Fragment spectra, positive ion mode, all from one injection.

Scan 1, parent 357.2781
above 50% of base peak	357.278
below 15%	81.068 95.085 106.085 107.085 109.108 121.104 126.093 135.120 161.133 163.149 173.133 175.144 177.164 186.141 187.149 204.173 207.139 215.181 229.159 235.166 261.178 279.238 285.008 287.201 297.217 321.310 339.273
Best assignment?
Tentative composition C24H37O2+. Elutes at 501 s.

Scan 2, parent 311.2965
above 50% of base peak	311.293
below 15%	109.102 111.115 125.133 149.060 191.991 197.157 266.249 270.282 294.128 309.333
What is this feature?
Composition C20H39O2+; not identified further. A better scan would help confirm this. Elutes at 494 s.

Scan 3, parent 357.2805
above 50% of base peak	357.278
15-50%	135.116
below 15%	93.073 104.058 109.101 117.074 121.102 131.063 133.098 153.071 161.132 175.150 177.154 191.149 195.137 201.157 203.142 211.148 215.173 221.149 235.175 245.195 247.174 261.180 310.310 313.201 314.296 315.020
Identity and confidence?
Tentative composition C24H37O2+. Elutes at 496 s.

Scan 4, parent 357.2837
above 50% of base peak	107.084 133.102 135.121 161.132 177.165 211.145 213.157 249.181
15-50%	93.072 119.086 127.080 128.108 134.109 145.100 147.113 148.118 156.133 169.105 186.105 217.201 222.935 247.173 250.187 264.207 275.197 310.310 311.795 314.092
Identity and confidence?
Fragments with one fitting formula: 133.102 C10H13+, 119.086 C9H11+. Elutes at 502 s.

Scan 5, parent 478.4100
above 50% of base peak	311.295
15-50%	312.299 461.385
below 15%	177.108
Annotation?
Composition C26H56NO6+; not identified further. Much of the strong signal is not assigned to this ion. Elutes at 494 s.

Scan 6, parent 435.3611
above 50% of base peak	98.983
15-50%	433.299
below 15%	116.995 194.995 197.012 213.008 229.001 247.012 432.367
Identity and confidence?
Tentatively Tris(2-ethylhexyl)phosphate, CCCCC(CC)COP(=O)(OCC(CC)CCCC)OCC(CC)CCCC (C24H51O4P, [M+H]+). Estimated probability 0.63. Elutes at 501 s.
Candidates for C24H51O4P [M+H]+, with the chance of each: Tris(2-ethylhexyl)phosphate, CCCCC(CC)COP(=O)(OCC(CC)CCCC)OCC(CC)CCCC, p=63%; dodecyl dihexyl phosphate, CCCCCCCCCCCCOP(=O)(OCCCCCC)OCCCCCC, p=8%; trioctyl phosphate, CCCCCCCCOP(=O)(OCCCCCCCC)OCCCCCCCC, p=6%; didodecyl hydrogen phosphate, CCCCCCCCCCCCOP(=O)(O)OCCCCCCCCCCCC, p=3%; something else, p=20%
Fragment ions: 98.983 H4O4P+

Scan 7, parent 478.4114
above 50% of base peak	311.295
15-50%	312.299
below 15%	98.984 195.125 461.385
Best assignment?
Composition C26H56NO6+; not identified further. Much of the strong signal is not assigned to this ion. Elutes at 492 s.

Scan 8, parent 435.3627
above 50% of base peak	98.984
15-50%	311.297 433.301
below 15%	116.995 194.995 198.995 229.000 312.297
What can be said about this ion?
Tentative composition C24H52O4P+. Estimated probability 0.61. Elutes at 496 s.
Candidates for C24H51O4P [M+H]+, with the chance of each: didodecyl hydrogen phosphate, CCCCCCCCCCCCOP(=O)(O)OCCCCCCCCCCCC, p=49%; something else, p=51%
Fragment ions: 98.984 H4O4P+

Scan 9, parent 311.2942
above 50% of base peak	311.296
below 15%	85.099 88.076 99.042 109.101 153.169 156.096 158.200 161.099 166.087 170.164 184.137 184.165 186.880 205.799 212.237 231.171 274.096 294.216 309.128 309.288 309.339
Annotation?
Tentative composition C20H39O2+. Elutes at 484 s.

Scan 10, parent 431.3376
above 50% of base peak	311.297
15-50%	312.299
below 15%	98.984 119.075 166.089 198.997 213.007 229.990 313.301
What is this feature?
Composition C24H47O6+; not identified further. A better scan would help confirm this. Elutes at 485 s.

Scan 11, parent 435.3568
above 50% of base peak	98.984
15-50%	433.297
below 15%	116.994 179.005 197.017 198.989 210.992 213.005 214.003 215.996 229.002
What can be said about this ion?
Tentatively Tris(2-ethylhexyl)phosphate, CCCCC(CC)COP(=O)(OCC(CC)CCCC)OCC(CC)CCCC (C24H51O4P, [M+H]+). Class: Organic phosphoric acids and derivatives. Estimated probability 0.63. Elutes at 500 s.
Candidates for C24H51O4P [M+H]+, with the chance of each: Tris(2-ethylhexyl)phosphate, CCCCC(CC)COP(=O)(OCC(CC)CCCC)OCC(CC)CCCC, p=63%; dodecyl dihexyl phosphate, CCCCCCCCCCCCOP(=O)(OCCCCCC)OCCCCCC, p=8%; trioctyl phosphate, CCCCCCCCOP(=O)(OCCCCCCCC)OCCCCCCCC, p=6%; didodecyl hydrogen phosphate, CCCCCCCCCCCCOP(=O)(O)OCCCCCCCCCCCC, p=3%; something else, p=20%
Fragment ions: 98.984 H4O4P+

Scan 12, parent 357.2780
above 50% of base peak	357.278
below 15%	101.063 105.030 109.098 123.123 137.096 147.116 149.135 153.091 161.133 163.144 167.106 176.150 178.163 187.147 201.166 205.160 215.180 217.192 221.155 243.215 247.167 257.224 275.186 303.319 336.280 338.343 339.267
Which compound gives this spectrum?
Tentative composition C24H37O2+. Elutes at 500 s.

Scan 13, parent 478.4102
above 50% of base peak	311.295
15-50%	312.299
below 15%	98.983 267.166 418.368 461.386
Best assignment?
Composition C26H56NO6+; not identified further. Much of the strong signal is not assigned to this ion. Elutes at 493 s.

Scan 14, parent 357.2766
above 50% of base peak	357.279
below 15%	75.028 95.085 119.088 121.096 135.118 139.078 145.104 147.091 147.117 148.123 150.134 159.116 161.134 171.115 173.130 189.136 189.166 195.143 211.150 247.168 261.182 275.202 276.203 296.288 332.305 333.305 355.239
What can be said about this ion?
Tentative composition C24H37O2+. A better scan would help confirm this. Elutes at 499 s.

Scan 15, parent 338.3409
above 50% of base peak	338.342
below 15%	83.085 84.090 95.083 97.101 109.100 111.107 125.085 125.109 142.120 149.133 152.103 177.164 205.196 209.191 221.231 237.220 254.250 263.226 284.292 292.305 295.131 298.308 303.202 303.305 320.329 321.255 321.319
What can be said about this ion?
C22H44NO+; most likely C22H43NO as [M+H]+. No structure assigned. Elutes at 502 s.

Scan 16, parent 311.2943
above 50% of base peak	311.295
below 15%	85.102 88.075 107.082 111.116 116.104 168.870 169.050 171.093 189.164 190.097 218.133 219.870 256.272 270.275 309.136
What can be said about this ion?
Tentative composition C20H39O2+. Elutes at 485 s.

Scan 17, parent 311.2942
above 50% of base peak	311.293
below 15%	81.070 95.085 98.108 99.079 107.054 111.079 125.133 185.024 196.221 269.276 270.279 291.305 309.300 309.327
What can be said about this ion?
Tentative composition C20H39O2+. Elutes at 490 s.

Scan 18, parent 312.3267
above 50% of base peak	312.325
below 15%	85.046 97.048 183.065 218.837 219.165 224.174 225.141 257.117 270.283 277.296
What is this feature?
Tentative composition C20H42NO+. A better scan would help confirm this. Elutes at 499 s.

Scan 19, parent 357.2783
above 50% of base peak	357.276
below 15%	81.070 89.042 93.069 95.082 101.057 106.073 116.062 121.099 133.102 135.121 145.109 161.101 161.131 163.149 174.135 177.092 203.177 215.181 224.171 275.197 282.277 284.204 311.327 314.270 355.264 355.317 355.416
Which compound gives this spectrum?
Tentative composition C24H37O2+. Elutes at 498 s.

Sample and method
Species: Homo sapiens
Acquired on: maXis
Study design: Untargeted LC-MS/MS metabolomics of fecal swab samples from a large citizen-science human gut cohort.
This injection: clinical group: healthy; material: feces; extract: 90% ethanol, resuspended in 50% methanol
Dataset: AmericanGut3K dataset
